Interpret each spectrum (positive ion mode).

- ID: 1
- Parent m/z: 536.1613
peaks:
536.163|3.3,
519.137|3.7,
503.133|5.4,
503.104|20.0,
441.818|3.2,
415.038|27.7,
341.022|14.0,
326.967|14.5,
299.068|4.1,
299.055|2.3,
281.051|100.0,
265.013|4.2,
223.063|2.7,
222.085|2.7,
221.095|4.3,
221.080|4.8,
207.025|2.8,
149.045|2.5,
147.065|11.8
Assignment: Reads as siloxane background ion. Confidence 0.95. Observed at 19.3 min.

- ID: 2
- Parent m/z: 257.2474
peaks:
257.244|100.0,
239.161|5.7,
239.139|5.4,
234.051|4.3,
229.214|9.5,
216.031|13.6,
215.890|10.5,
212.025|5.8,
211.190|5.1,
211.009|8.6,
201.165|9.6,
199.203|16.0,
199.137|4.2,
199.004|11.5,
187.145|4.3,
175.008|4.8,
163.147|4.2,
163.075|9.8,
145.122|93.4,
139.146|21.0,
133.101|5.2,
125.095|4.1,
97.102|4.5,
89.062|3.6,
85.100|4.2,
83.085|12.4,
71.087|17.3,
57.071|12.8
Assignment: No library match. Candidate ion formulas, none certain: C16H33O2+ (42% of fragment height). Small ions: 83.085 C6H11+, 71.087 C5H11+, 57.071 C4H9+. Observed at 19.3 min.

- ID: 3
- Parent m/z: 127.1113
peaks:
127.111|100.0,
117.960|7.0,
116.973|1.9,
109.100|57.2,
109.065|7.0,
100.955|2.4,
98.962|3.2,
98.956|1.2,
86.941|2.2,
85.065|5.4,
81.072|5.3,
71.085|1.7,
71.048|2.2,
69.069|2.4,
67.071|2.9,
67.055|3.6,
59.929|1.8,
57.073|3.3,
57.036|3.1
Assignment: Ion C8H15O+, likely [M+H]+ of C8H14O; structure open. Confidence 0.77. Observed at 19.3 min.
Assigned peaks: 67.055 = C5H7+; 69.069 = C5H9+; 81.072 = C6H9+; 85.065 = C5H9O+; 109.100 = C8H13+; 127.111 = C8H15O+ (precursor)
Ranked candidates for C8H14O [M+H]+: octenal, CCCCCC=CC=O: 0.10; none of these: 0.90

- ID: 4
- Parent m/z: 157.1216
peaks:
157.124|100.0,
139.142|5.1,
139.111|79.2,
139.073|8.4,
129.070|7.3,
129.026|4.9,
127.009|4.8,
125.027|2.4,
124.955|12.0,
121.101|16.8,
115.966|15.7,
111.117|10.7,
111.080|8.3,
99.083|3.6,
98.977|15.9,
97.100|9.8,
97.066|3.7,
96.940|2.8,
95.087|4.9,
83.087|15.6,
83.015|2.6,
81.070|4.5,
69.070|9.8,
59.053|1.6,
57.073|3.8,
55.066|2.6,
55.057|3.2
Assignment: Ion C9H17O2+, likely [M+H]+ of C9H16O2; structure open. Class: Lactones. Confidence 0.74. Observed at 19.3 min.
Assigned peaks: 69.070 = C5H9+; 81.070 = C6H9+; 83.087 = C6H11+; 95.087 = C7H11+; 97.066 = C6H9O+; 97.100 = C7H13+; 111.080 = C7H11O+; 111.117 = C8H15+; 121.101 = C9H13+; 139.111 = C9H15O+; 157.124 = C9H17O2+ (precursor)
Ranked candidates for C9H16O2 [M+H]+: Delta-nonalactone, CCCCC1CCCC(=O)O1: 0.22; -Nonanolactone, CCCCCC1CCC(=O)O1: 0.06; Ethyl 4-heptenoate, CCC=CCCC(=O)OCC: 0.05; 7-propan-2-yloxepan-2-one, CC(C)C1CCCCC(=O)O1: 0.03; ethyl 2-heptenoate, CCCCC=CC(=O)OCC: 0.03; none of these: 0.61

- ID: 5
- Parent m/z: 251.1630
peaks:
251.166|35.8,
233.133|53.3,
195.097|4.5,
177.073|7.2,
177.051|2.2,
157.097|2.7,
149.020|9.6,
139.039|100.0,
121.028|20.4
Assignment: Ion C15H23O3+, likely [M+H]+ of C15H22O3; structure open. Confidence 0.70. Observed at 19.3 min.
Assigned peaks: 121.028 = C7H5O2+; 139.039 = C7H7O3+; 251.166 = C15H23O3+ (precursor)
Ranked candidates for C15H22O3 [M+H]+: 2-Ethylhexyl salicylate, CCCCC(CC)COC(=O)c1ccccc1O: 0.42; none of these: 0.58

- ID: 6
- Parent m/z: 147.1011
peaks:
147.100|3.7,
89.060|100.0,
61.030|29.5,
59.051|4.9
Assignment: Ion C7H15O3+, likely [M+H]+ of C7H14O3; structure open. Confidence 0.85. Observed at 19.4 min.
Assigned peaks: 59.051 = C3H7O+; 61.030 = C2H5O2+; 89.060 = C4H9O2+
Ranked candidates for C7H14O3 [M+H]+: 2-ethoxy-2,4-dimethyl-1,3-dioxolane, CCOC1(C)OCC(C)O1: 0.07; 2-(ethoxymethyl)-4-methyl-1,3-dioxolane, CCOCC1OCC(C)O1: 0.07; 4-ethoxy-2,2-dimethyl-1,3-dioxolane, CCOC1COC(C)(C)O1: 0.05; none of these: 0.81

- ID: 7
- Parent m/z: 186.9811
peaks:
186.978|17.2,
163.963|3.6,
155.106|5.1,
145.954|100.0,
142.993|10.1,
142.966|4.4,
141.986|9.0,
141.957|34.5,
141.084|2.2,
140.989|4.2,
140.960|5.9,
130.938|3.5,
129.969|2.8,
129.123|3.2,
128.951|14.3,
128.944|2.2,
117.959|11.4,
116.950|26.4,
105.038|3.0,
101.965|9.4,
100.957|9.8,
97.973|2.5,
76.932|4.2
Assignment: Reads as inorganic or metal-containing ion. Confidence 0.80. Observed at 19.4 min.

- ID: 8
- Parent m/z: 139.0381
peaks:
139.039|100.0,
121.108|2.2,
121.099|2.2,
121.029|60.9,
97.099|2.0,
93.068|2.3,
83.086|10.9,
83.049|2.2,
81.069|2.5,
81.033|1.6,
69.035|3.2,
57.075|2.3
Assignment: Tentative composition C7H7O3+. Possibly formed in the source. Confidence 0.76. Observed at 19.4 min.
Assigned peaks: 69.035 = C4H5O+; 121.029 = C7H5O2+; 139.039 = C7H7O3+ (precursor)

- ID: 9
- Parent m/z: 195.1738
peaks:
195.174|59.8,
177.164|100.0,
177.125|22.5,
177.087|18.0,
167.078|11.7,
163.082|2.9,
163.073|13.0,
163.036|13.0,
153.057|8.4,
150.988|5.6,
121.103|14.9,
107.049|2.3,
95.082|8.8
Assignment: Ion C13H23O+, likely [M+H]+ of C13H22O; structure open. Confidence 0.86. Observed at 19.4 min.
Assigned peaks: 121.103 = C9H13+; 177.164 = C13H21+; 195.174 = C13H23O+ (precursor)
Ranked candidates for C13H22O [M+H]+: Theaspirane, CC1=CCCC(C)(C)C12CCC(C)O2: 0.28; 3,4-dimethyltricyclo[4.3.1.13,8]undecan-4-ol, CC1(O)CC2CC3CC(C2)CC1(C)C3: 0.04; none of these: 0.68

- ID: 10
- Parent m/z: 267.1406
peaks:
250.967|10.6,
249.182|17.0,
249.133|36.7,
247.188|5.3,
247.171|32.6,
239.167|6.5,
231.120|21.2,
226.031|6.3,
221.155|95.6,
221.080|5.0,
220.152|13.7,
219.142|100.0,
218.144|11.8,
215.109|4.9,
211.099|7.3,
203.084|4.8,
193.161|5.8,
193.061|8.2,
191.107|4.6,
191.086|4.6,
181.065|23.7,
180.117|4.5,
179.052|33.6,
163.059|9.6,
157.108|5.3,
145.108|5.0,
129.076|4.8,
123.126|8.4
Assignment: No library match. Candidate ion formulas, none certain: C15H23O2S+ (49% of fragment height). Under C15H23O2S+: peaks explained: 249.133 C15H21OS+, 231.120 C15H19S+, 221.155 C14H21O2+, 215.109 C11H19O2S+, 193.161 C13H21O+, 191.107 C12H15O2+, 179.052 C10H11OS+, 163.059 C10H11S+. Neutral losses: H2O to 249.133, 2 H2O to 231.120. Observed at 19.4 min.

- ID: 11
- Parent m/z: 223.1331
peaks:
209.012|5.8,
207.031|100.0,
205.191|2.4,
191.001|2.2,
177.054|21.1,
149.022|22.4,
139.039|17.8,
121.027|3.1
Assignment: Ion C13H19O3+, likely [M+H]+ of C13H18O3; structure open. Much of the strong signal is not assigned to this ion. Observed at 19.5 min.

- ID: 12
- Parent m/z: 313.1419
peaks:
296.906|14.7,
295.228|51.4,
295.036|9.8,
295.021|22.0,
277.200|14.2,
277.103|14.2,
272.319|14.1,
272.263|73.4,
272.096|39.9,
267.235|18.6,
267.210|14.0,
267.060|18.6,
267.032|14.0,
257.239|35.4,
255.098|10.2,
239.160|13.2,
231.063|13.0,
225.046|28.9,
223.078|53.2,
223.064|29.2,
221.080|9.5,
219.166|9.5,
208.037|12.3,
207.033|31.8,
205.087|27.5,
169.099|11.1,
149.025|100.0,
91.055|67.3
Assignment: [M+H]+ of C19H20O4; a weak lead is Benzyl butyl phthalate, CCCCOC(=O)c1ccccc1C(=O)OCc1ccccc1 or something close to it. Much of the strong signal is not assigned to this ion. Observed at 19.5 min.

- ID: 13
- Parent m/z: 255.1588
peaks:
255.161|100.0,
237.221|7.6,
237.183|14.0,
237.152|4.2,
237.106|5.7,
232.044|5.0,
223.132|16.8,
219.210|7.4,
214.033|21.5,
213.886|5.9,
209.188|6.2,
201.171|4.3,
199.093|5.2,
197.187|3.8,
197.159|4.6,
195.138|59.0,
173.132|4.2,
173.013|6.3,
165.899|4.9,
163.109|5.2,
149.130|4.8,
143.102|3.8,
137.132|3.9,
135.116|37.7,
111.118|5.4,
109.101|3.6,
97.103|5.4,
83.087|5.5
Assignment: Tentative composition C14H23O4+. Confidence 0.59. Observed at 19.7 min.
Assigned peaks: 83.087 = C6H11+; 97.103 = C7H13+; 109.101 = C8H13+; 111.118 = C8H15+; 135.116 = C10H15+; 137.132 = C10H17+; 173.132 = C13H17+; 195.138 = C12H19O2+; 223.132 = C13H19O3+; 255.161 = C14H23O4+ (precursor)
Ranked candidates for C14H22O4 [M+H]+: COC(=O)C1CCC2CC(C(=O)OC)CCC2C1: 0.21; methyl 4-(5-acetyloxy-1-bicyclo[3.2.0]heptanyl)butanoate, COC(=O)CCCC12CCCC1(OC(C)=O)CC2: 0.04; COC(=O)C1CC2CCCCC2CC1OC(C)=O: 0.04; none of these: 0.71

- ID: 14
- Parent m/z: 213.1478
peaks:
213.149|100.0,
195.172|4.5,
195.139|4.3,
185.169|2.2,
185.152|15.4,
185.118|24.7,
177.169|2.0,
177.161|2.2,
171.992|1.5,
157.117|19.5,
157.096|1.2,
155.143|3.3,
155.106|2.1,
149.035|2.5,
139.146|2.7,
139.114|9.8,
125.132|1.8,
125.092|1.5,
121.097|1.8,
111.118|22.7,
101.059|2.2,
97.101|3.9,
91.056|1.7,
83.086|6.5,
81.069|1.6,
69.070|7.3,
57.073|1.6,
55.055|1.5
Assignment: Ion C12H21O3+, likely [M+H]+ of C12H20O3; structure open. Confidence 0.72. Observed at 20.8 min.
Assigned peaks: 55.055 = C4H7+; 69.070 = C5H9+; 81.069 = C6H9+; 83.086 = C6H11+; 91.056 = C7H7+; 97.101 = C7H13+; 101.059 = C5H9O2+; 111.118 = C8H15+; 125.132 = C9H17+; 155.106 = C9H15O2+; 155.143 = C10H19O+; 185.118 = C10H17O3+; 185.152 = C11H21O2+; 195.139 = C12H19O2+; 213.149 = C12H21O3+ (precursor)

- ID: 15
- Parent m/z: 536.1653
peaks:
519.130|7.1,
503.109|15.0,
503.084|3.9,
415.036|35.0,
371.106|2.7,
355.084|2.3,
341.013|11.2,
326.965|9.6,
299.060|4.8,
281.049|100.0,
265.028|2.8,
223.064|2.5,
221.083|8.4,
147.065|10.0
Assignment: Reads as siloxane background ion. Confidence 0.95. Observed at 21.7 min.

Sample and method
Mass spectrometer: TripleTOF 5600
Method: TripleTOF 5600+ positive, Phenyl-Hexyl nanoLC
Run type: blank
Data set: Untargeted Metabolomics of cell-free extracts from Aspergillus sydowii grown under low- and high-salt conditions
Tags: untargeted metabolomics, exometabolome, aspergillus
